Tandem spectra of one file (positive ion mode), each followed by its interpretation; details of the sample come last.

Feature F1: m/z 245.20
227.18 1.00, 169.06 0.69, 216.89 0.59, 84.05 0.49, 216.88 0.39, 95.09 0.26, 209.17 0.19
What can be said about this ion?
Reads as inorganic or metal-containing ion. This scan alone may not settle the call. Estimated probability 0.78. It comes off at 16.3 min.

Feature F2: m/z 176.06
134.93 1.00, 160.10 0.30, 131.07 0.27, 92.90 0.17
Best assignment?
Reads as inorganic or metal-containing ion. This scan alone may not settle the call. Estimated probability 0.77. It comes off at 16.3 min.

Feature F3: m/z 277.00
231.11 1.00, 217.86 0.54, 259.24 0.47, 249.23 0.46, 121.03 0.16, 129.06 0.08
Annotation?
Reads as inorganic or metal-containing ion. This scan alone may not settle the call. Estimated probability 0.78. It comes off at 16.3 min.

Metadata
Mass spectrometer: ABI Sciex 5600 TripleTOF
Run type: standard
Sample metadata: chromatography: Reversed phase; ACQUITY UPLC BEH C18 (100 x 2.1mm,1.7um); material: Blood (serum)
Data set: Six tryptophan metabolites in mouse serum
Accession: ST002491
